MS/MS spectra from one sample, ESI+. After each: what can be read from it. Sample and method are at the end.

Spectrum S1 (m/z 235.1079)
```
{145.076, 2%}
{147.092, 18%} C9H11N2+ (loss of C3H4O3)
{161.107, 5%} C10H13N2+ (loss of C2H2O3)
{173.071, 5%} C10H9N2O+ (loss of C2H6O2)
{189.102, 15%} C11H13N2O+ (loss of CH2O2)
{191.081, 68%} C10H11N2O2+ (loss of C2H4O)
{192.085, 3%}
{217.097, 88%} C12H13N2O2+ (loss of H2O)
{218.101, 5%}
{235.108, 100%} C12H15N2O3+ precursor
```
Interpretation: Tentatively 4-(2-hydroxyethyl)-6,7-dimethyl-1H-quinoxaline-2,3-dione, Cc1cc2[nH]c(=O)c(=O)n(CCO)c2cc1C (C12H14N2O3, [M+H]+). (p = 0.56). RT = 2.9 min.
Structure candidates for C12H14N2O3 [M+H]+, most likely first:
4-(2-hydroxyethyl)-6,7-dimethyl-1H-quinoxaline-2,3-dione, Cc1cc2[nH]c(=O)c(=O)n(CCO)c2cc1C 56%
not listed 44%

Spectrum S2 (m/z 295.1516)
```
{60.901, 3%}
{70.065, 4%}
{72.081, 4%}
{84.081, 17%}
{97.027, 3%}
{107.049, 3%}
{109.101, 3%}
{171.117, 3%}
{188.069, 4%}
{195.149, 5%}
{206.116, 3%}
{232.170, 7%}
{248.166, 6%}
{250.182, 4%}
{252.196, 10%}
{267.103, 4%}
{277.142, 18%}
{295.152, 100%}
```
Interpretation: Neutral losses: H2O to 277.142. By mass alone: 171.117 C13H15+, 109.101 C8H13+, 84.081 C5H10N+, 72.081 C4H10N+, 70.065 C4H8N+. Possible markers: 84.081 (lysine or pipecolate immonium), 70.065 (proline immonium). RT = 2.9 min

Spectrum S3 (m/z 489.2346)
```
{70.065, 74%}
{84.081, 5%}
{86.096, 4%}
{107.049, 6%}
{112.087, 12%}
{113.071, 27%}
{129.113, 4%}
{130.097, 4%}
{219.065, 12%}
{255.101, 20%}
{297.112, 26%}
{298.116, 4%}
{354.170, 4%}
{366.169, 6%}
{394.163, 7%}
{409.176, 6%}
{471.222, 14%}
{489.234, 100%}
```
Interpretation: By mass alone: 130.097 C5H12N3O+, 129.113 C5H13N4+, 113.071 C5H9N2O+, 112.087 C5H10N3+, 86.096 C5H12N+, 84.081 C5H10N+, 70.065 C4H8N+. Possible markers: 70.065 (proline immonium). Ranked ion formulas (unconfirmed): C24H33N4O7+ 0.36. RT = 2.8 min

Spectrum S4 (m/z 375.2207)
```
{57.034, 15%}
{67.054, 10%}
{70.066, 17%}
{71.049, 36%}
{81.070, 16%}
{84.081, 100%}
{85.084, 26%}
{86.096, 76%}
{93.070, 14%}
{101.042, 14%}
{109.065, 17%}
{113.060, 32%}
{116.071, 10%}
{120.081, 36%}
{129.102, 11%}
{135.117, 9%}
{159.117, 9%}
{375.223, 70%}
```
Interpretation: By mass alone: 159.117 C12H15+, 135.117 C10H15+, 120.081 C8H10N+, 116.071 C5H10NO2+, 113.060 C6H9O2+, 109.065 C7H9O+, 93.070 C7H9+, 86.096 C5H12N+, 84.081 C5H10N+, 81.070 C6H9+, 71.049 C4H7O+, 70.066 C4H8N+, 67.054 C5H7+, 57.034 C3H5O+. Possible markers: 120.081 (phenylalanine immonium), 86.096 (leucine or isoleucine immonium), 84.081 (lysine or pipecolate immonium). RT = 2.9 min

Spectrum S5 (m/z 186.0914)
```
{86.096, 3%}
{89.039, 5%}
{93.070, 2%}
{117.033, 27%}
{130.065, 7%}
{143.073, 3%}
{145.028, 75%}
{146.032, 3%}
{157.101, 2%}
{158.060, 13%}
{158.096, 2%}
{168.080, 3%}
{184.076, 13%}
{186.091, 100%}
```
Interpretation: Composition C12H12NO+; not identified further. This scan alone may not settle the call. RT = 2.9 min

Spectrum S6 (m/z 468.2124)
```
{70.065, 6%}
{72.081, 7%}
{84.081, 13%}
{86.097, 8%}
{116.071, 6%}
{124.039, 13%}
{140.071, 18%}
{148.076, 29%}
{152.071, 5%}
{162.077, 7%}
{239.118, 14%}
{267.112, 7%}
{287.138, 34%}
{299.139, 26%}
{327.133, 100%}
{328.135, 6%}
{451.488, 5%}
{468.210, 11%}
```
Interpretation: Ranked ion formulas (unconfirmed): C25H30N3O6+ 0.62. Top candidate: [M+H]+ of C25H29N3O6. Under C25H30N3O6+: peaks explained: 327.133 C18H19N2O4+, 299.139 C17H19N2O3+, 287.138 C16H19N2O3+, 267.112 C16H15N2O2+, 239.118 C15H15N2O+, 162.077 C6H12NO4+, 152.071 C8H10NO2+, 148.076 C9H10NO+, 140.071 C7H10NO2+, 124.039 C6H6NO2+, 116.071 C5H10NO2+, 86.097 C5H12N+, 84.081 C5H10N+, 72.081 C4H10N+, 70.065 C4H8N+. RT = 2.9 min

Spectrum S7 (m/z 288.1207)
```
{70.065, 4%} C4H8N+
{71.049, 3%} C4H7O+
{81.070, 4%} C6H9+
{84.081, 10%} C5H10N+
{85.039, 3%}
{86.097, 3%} C5H12N+
{93.070, 8%} C7H9+ (loss of C7H10NNaO4)
{95.086, 3%} C7H11+ (loss of C7H8NNaO4)
{97.065, 14%} C6H9O+ (loss of C8H10NNaO3)
{100.076, 3%} C5H10NO+ (loss of C9H9NaO3)
{121.065, 2%} C8H9O+ (loss of C6H10NNaO3)
{122.058, 9%} C5H9NNaO+ (loss of C9H10O3)
{133.102, 2%} C10H13+ (loss of C4H6NNaO4)
{157.102, 2%}
{195.137, 3%} C12H19O2+ (loss of C2NNaO2)
{226.145, 3%}
{242.123, 3%}
{288.120, 100%} C14H19NNaO4+ precursor
```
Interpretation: Best ion formula, uncertain: C14H19NNaO4+. (p = 0.57). RT = 2.8 min

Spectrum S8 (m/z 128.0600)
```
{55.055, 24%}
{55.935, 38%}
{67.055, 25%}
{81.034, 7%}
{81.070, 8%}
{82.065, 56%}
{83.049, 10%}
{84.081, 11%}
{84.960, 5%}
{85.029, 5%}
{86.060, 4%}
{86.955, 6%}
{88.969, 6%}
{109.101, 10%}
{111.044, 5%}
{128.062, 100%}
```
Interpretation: By mass alone: 85.029 C4H5O2+, 83.049 C5H7O+, 82.065 C5H8N+, 81.034 C5H5O+, 67.055 C5H7+, 55.055 C4H7+. RT = 3.0 min

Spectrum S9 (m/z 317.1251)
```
{81.070, 6%} C6H9+
{82.065, 7%} C5H8N+
{84.081, 57%} C5H10N+
{95.086, 7%} C7H11+
{107.085, 8%} C8H11+
{118.050, 9%} C4H8NO3+ (loss of C11H9N3O)
{130.086, 28%} C6H12NO2+ (loss of C9H5N3O2)
{200.163, 7%}
{214.098, 11%} C12H12N3O+ (loss of C3H5NO3)
{228.113, 29%} C13H14N3O+ (loss of C2H3NO3)
{253.111, 6%}
{257.224, 7%}
{271.107, 40%}
{271.203, 6%}
{274.119, 11%} C14H16N3O3+ (loss of HNCO)
{285.098, 6%} C14H13N4O3+ (loss of CH4O)
{299.113, 100%} C15H15N4O3+ (loss of H2O)
{300.117, 7%}
```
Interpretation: Ion C15H17N4O4+, likely [M+H]+ of C15H16N4O4; structure open. This scan alone may not settle the call. (p = 0.80). RT = 3.0 min

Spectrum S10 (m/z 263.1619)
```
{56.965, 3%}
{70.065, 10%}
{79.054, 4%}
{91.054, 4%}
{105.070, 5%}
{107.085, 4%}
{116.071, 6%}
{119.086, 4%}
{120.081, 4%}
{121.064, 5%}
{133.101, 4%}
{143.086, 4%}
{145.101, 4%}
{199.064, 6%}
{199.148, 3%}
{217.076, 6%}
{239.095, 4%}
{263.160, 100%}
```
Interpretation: By mass alone: 116.071 C5H10NO2+, 107.085 C8H11+, 79.054 C6H7+, 70.065 C4H8N+. Possible markers: 70.065 (proline immonium). RT = 3.0 min

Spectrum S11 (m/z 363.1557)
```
{70.065, 3%}
{84.081, 8%} C5H10N+
{108.081, 3%}
{110.072, 2%}
{122.097, 3%}
{136.076, 5%} C8H10NO+
{152.070, 55%} C8H10NO2+
{166.086, 53%} C9H12NO2+ (loss of C9H11NO4)
{194.081, 100%} C10H12NO3+ (loss of C8H11NO3)
{195.085, 4%}
{204.033, 12%}
{257.132, 3%}
{275.139, 13%} C15H19N2O3+ (loss of C3H4O3)
{303.135, 5%} C16H19N2O4+ (loss of C2H4O2)
{317.151, 4%}
{335.160, 3%}
{345.146, 9%}
{363.151, 8%} C18H23N2O6+ precursor
```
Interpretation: Best ion formula, uncertain: C18H23N2O6+. (p = 0.50). RT = 2.9 min

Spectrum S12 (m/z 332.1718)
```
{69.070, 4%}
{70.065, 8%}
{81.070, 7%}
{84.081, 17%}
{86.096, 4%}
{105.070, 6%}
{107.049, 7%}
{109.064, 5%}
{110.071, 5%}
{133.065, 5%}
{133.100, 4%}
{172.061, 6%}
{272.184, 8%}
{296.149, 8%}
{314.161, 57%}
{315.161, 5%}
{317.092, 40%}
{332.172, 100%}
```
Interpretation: Neutral losses: H2O to 314.161. By mass alone: 110.071 C5H8N3+, 107.049 C7H7O+, 105.070 C8H9+, 86.096 C5H12N+, 84.081 C5H10N+, 81.070 C6H9+, 70.065 C4H8N+, 69.070 C5H9+. Possible markers: 84.081 (lysine or pipecolate immonium). RT = 2.9 min

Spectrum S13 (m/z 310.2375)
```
{70.066, 6%} C4H8N+
{81.070, 15%} C6H9+
{84.081, 7%} C5H10N+
{91.054, 7%} C7H7+
{93.070, 7%} C7H9+
{95.086, 5%} C7H11+
{109.065, 8%} C7H9O+
{136.076, 13%} C8H10NO+ (loss of C10H22O2)
{149.096, 5%} C10H13O+ (loss of C8H19NO2)
{222.149, 6%} C13H20NO2+ (loss of C5H12O)
{247.039, 8%}
{264.170, 5%}
{265.049, 13%}
{269.033, 14%}
{287.043, 5%}
{292.155, 5%}
{293.081, 5%}
{310.237, 100%} C18H32NO3+ precursor
```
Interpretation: Best ion formula, uncertain: C18H32NO3+. (p = 0.80). RT = 2.9 min

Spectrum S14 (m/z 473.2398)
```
{70.065, 6%} C4H8N+
{72.081, 30%} C4H10N+
{84.081, 24%} C5H10N+
{86.097, 32%} C5H12N+
{114.102, 30%} C5H12N3+
{115.087, 21%} C5H11N2O+
{130.087, 8%} C6H12NO2+
{166.063, 4%} C9H10O3+•
{185.165, 7%} C10H21N2O+
{197.128, 5%} C10H17N2O2+
{243.134, 13%} C11H19N2O4+
{255.103, 18%} C16H15O3+
{297.111, 15%} C18H17O4+ (loss of C6H16N4O2)
{367.202, 4%} C22H27N2O3+ (loss of C2H6N2O3)
{368.186, 16%} C22H26NO4+ (loss of C2H7N3O2)
{396.181, 21%} C23H26NO5+ (loss of CH7N3O)
{410.207, 7%} C23H28N3O4+ (loss of CH5NO2)
{473.239, 100%} C24H33N4O6+ precursor
```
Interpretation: Ion C24H33N4O6+, likely [M+H]+ of C24H32N4O6; structure open. This scan alone may not settle the call. (p = 0.73). RT = 2.9 min

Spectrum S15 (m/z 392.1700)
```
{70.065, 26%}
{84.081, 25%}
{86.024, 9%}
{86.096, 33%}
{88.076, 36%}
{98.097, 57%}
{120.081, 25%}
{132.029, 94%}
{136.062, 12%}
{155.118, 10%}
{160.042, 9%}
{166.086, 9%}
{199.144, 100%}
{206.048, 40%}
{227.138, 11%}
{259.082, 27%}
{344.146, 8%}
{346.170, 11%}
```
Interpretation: By mass alone: 155.118 C8H15N2O+, 120.081 C8H10N+, 98.097 C6H12N+, 88.076 C4H10NO+, 86.096 C5H12N+, 86.024 C3H4NO2+, 84.081 C5H10N+, 70.065 C4H8N+. Possible markers: 120.081 (phenylalanine immonium), 86.096 (leucine or isoleucine immonium), 84.081 (lysine or pipecolate immonium). RT = 2.8 min

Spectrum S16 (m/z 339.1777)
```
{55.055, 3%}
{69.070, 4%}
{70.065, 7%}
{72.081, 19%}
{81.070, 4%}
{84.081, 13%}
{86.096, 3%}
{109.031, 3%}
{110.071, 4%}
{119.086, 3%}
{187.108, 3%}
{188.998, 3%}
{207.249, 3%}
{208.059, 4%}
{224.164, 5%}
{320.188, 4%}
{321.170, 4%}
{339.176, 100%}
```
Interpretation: By mass alone: 119.086 C9H11+, 86.096 C5H12N+, 84.081 C5H10N+, 81.070 C6H9+, 72.081 C4H10N+, 70.065 C4H8N+, 69.070 C5H9+, 55.055 C4H7+. Possible markers: 86.096 (leucine or isoleucine immonium), 84.081 (lysine or pipecolate immonium), 70.065 (proline immonium). Ranked ion formulas (unconfirmed): C12H28N4O5P+ 0.26. RT = 3.0 min

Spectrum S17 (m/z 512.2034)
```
{70.066, 8%} C4H8N+
{84.081, 7%} C5H10N+
{86.097, 7%} C5H12N+
{140.071, 28%} C7H10NO2+
{146.060, 5%} C9H8NO+
{148.076, 24%} C9H10NO+
{239.118, 8%} C15H15N2O+
{267.112, 7%} C16H15N2O2+
{287.139, 42%} C16H19N2O3+
{299.137, 30%} C14H21NO6+•
{311.102, 7%} C17H15N2O4+
{313.120, 6%}
{325.119, 6%} C18H17N2O4+ (loss of C8H13NO4)
{327.134, 100%} C18H19N2O4+ (loss of C8H11NO4)
{339.097, 20%} C18H15N2O5+ (loss of C8H15NO3)
{353.114, 25%} C19H17N2O5+ (loss of C7H13NO3)
{371.123, 34%} C19H19N2O6+ (loss of C7H11NO2)
{468.210, 7%}
```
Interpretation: Best ion formula, uncertain: C26H30N3O8+. (p = 0.75). RT = 2.9 min

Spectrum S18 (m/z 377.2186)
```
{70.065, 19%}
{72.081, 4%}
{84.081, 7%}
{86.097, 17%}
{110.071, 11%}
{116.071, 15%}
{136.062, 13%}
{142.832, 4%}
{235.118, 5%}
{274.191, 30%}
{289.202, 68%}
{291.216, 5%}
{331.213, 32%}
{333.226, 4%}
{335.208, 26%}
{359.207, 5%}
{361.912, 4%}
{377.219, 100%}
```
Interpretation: Neutral losses: C2H2O to 335.208, CH2O2 to 331.213. Ranked ion formulas (unconfirmed): C19H29N4O4+ 0.70. Top candidate: [M+H]+ of C19H28N4O4. Under C19H29N4O4+: main product ions: 359.207 C19H27N4O3+, 335.208 C17H27N4O3+, 331.213 C18H27N4O2+, 289.202 C16H25N4O+, 274.191 C16H24N3O+, 235.118 C11H15N4O2+, 116.071 C5H10NO2+, 110.071 C5H8N3+, 86.097 C5H12N+, 84.081 C5H10N+, 72.081 C4H10N+, 70.065 C4H8N+. RT = 2.9 min

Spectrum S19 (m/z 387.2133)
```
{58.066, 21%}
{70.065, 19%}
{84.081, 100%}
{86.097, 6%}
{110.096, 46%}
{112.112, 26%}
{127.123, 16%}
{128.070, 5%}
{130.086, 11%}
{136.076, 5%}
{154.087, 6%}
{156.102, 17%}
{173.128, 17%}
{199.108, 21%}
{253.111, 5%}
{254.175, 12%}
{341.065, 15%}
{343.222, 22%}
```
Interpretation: By mass alone: 156.102 C8H14NO2+, 154.087 C8H12NO2+, 130.086 C6H12NO2+, 127.123 C7H15N2+, 112.112 C7H14N+, 110.096 C7H12N+, 86.097 C5H12N+, 84.081 C5H10N+, 70.065 C4H8N+, 58.066 C3H8N+. Possible markers: 84.081 (lysine or pipecolate immonium), 70.065 (proline immonium). Ranked ion formulas (unconfirmed): C18H31N2O7+ 0.18. RT = 3.0 min

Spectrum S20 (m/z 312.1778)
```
{81.070, 2%}
{84.081, 3%} C5H10N+
{116.071, 1%}
{123.044, 3%} C7H7O2+ (loss of C7H20NNaO3)
{130.086, 3%} C6H12NO2+ (loss of C8H15NaO3)
{149.060, 54%} C9H9O2+ (loss of C5H18NNaO3)
{165.055, 6%} C9H9O3+ (loss of C5H18NNaO2)
{294.168, 5%} C14H25NNaO4+ (loss of H2O)
{295.097, 4%}
{312.178, 100%} C14H27NNaO5+ precursor
```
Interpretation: Best ion formula, uncertain: C14H27NNaO5+. This ion alone may not settle the call. (p = 0.79). RT = 3.0 min

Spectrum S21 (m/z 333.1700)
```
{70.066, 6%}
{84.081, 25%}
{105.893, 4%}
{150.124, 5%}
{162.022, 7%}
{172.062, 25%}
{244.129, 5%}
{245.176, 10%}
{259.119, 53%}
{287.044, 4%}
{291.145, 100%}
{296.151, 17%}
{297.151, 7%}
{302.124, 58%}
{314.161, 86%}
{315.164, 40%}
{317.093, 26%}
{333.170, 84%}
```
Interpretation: By mass alone: 84.081 C5H10N+, 70.066 C4H8N+. Possible markers: 84.081 (lysine or pipecolate immonium). RT = 2.9 min

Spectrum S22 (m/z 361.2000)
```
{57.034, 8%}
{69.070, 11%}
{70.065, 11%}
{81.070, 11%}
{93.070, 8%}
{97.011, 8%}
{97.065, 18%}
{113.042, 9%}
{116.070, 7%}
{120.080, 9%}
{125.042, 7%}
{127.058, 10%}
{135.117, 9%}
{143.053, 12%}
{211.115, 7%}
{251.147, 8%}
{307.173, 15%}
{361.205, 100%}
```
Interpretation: By mass alone: 135.117 C10H15+, 120.080 C8H10N+, 116.070 C5H10NO2+, 93.070 C7H9+, 81.070 C6H9+, 70.065 C4H8N+, 69.070 C5H9+, 57.034 C3H5O+. Possible markers: 120.080 (phenylalanine immonium), 70.065 (proline immonium). RT = 2.8 min

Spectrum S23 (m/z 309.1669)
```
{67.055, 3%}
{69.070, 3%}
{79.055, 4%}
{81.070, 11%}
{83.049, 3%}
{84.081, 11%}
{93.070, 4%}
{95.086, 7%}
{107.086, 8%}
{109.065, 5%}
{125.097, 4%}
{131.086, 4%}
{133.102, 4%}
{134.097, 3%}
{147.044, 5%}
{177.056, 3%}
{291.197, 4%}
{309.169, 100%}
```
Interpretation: By mass alone: 131.086 C10H11+, 125.097 C8H13O+, 109.065 C7H9O+, 107.086 C8H11+, 95.086 C7H11+, 93.070 C7H9+, 84.081 C5H10N+, 83.049 C5H7O+, 81.070 C6H9+, 79.055 C6H7+, 69.070 C5H9+, 67.055 C5H7+. Possible markers: 84.081 (lysine or pipecolate immonium). RT = 2.9 min

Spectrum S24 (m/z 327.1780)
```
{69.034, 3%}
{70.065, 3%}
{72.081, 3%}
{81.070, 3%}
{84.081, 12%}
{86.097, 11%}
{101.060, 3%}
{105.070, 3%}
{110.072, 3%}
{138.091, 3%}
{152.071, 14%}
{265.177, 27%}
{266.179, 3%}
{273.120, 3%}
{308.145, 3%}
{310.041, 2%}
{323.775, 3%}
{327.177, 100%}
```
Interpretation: By mass alone: 152.071 C8H10NO2+, 105.070 C8H9+, 86.097 C5H12N+, 84.081 C5H10N+, 81.070 C6H9+, 72.081 C4H10N+, 70.065 C4H8N+, 69.034 C4H5O+. Possible markers: 86.097 (leucine or isoleucine immonium), 84.081 (lysine or pipecolate immonium). RT = 2.9 min

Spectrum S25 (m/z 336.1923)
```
{55.055, 5%} C4H7+
{72.081, 6%} C4H10N+
{84.081, 26%} C5H10N+
{86.096, 11%} C5H12N+
{108.129, 6%}
{120.081, 7%} C8H10N+
{121.101, 5%} C9H13+
{136.062, 22%}
{136.075, 6%} C8H10NO+
{148.050, 5%} C7H6N3O+ (loss of C10H20O3)
{189.155, 6%}
{204.124, 23%}
{224.090, 7%}
{240.159, 6%} C13H22NO3+ (loss of C4H4N2O)
{290.185, 30%} C16H24N3O2+ (loss of CH2O2)
{336.190, 100%} C17H26N3O4+ precursor
```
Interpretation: Ion C17H26N3O4+, likely [M+H]+ of C17H25N3O4; structure open. This scan alone may not settle the call. (p = 0.75). RT = 2.9 min.
Structure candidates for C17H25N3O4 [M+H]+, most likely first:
Ile-Gly-Phe, CCC(C)C(N)C(=O)NCC(=O)NC(Cc1ccccc1)C(=O)O 42%
Leu-Gly-Phe, CC(C)CC(N)C(=O)NCC(=O)NC(Cc1ccccc1)C(=O)O 11%
not listed 47%

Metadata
Organism or sample type: Mus musculus
MS platform: Q Exactive
Study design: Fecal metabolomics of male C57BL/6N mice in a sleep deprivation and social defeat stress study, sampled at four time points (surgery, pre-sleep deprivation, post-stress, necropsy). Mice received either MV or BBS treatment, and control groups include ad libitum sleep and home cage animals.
Sample: treatment: MV; extract: methanol-water (1:1); method: C18 reverse phase, positive mode, Q Exactive; latitude and longitude as deposited: 42.06 N, 87.67 W; time: necropsy; sleep: sleep deprivation; strain: C57BL/6N; material: stool
Data set: ONR Primary - Stool
